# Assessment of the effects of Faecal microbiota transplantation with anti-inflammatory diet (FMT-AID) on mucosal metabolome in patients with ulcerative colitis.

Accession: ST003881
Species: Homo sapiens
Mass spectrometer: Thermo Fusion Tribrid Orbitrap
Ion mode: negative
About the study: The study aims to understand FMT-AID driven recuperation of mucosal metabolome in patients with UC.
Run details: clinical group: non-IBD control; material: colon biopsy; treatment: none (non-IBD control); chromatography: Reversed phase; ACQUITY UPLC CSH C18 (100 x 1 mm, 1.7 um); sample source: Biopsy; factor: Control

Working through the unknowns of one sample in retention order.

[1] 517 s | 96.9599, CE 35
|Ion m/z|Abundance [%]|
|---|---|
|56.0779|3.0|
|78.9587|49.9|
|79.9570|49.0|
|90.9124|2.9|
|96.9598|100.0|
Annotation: Likely inorganic or metal-containing ion.

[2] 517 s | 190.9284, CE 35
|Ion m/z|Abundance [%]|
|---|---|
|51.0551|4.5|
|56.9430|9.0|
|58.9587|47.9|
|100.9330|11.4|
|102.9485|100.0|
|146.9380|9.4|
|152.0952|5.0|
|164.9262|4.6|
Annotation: Likely inorganic or metal-containing ion.

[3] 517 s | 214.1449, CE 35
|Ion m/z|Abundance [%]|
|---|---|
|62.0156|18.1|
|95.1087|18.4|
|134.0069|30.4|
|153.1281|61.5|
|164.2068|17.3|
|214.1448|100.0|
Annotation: Ion formula probably C11H20NO3-. Likely class: Carboxylic acids and derivatives.
Annotated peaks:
- 153.1281 = C10H17O- loss of CH3NO2
- 214.1448 = C11H20NO3- (precursor)

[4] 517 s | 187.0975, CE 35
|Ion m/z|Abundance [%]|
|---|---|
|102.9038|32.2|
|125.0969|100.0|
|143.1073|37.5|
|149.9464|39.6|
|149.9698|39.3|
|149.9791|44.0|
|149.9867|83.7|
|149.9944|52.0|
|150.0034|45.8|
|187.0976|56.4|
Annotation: Ion formula C9H15O4-; adduct and structure open. A better scan would help confirm this. Some main peaks are unassigned, so the spectrum may be mixed.

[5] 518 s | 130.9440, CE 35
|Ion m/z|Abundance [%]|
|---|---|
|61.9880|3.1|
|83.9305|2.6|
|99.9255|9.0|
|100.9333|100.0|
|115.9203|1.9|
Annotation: Likely inorganic or metal-containing ion.

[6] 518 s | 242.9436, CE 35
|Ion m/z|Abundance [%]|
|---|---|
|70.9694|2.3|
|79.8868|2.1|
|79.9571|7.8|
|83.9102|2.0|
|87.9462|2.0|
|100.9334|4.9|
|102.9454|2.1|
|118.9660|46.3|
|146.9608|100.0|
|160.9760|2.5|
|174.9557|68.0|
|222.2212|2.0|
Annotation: Likely inorganic or metal-containing ion. A better scan would help confirm this.

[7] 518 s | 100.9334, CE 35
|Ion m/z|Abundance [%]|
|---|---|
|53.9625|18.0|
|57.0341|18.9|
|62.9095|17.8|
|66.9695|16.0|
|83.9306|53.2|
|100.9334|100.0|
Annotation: Likely inorganic or metal-containing ion.

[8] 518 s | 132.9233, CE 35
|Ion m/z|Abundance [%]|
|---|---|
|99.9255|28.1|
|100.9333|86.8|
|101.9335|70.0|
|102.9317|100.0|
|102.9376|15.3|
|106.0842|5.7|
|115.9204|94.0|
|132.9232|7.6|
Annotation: Likely inorganic or metal-containing ion.

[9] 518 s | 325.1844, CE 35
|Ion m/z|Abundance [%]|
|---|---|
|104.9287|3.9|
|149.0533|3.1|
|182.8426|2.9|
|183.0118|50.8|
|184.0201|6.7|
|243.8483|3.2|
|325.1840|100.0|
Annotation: [M-H]- of C18H30O3S; a weak lead is Dodecylbenzenesulfonic acid, CCCCCCCCCCCCc1ccc(S(=O)(=O)O)cc1 or something close to it. Likely class: Benzene and substituted derivatives.
Possible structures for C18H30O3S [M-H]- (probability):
- Dodecylbenzenesulfonic acid, CCCCCCCCCCCCc1ccc(S(=O)(=O)O)cc1 (61%)
- 4-dodecan-3-ylbenzenesulfonic acid, CCCCCCCCCC(CC)c1ccc(S(=O)(=O)O)cc1 (9%)
- not listed (30%)
Annotated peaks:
- 183.0118 = C8H7O3S-
- 184.0201 = C8H8O3S-•
- 325.1840 = C18H29O3S- (precursor)

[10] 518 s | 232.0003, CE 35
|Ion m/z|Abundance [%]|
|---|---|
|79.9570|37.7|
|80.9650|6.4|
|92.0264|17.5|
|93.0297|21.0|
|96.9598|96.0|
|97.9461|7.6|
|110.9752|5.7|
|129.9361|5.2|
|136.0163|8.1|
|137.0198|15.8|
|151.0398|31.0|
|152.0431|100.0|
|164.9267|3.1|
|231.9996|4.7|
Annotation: Ion C8H7O6S-, likely [M-H]- of C8H8O6S; structure open. The selected precursor is its M+1 isotope peak. The spectrum may be mixed.

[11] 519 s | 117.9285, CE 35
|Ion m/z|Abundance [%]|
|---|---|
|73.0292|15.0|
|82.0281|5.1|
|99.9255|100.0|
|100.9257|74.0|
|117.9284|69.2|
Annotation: Likely inorganic or metal-containing ion.

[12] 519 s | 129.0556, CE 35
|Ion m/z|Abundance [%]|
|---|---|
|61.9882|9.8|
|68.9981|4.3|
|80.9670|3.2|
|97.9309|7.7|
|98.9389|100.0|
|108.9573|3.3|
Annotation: Ion formula probably C6H9O3-. A better scan would help confirm this. Some main peaks are unassigned, so the spectrum may be mixed. The spectrum may be mixed.

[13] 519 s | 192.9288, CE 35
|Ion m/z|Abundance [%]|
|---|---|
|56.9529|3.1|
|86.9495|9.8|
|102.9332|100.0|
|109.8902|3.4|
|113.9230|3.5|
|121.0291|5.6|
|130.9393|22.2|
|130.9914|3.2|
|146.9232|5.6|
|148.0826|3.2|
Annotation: Likely inorganic or metal-containing ion. The spectrum may be mixed.

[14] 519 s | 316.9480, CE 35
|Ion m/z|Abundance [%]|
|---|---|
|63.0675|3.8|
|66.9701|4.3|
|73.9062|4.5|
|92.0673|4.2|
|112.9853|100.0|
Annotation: Likely inorganic or metal-containing ion.

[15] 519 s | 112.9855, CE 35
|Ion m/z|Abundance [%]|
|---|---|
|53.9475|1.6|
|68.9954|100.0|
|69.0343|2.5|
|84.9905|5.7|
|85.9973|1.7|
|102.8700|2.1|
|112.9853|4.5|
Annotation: Likely Trifluoroacetic acid, O=C(O)C(F)(F)F (C2HF3O2, [M-H]-). Likely class: Carboxylic acids and derivatives.
Possible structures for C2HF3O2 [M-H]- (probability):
- Trifluoroacetic acid, O=C(O)C(F)(F)F (81%)
- not listed (19%)
Annotated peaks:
- 68.9954 = CF3- loss of CO2
- 84.9905 = CF3O- loss of CO
- 112.9853 = C2F3O2- (precursor)
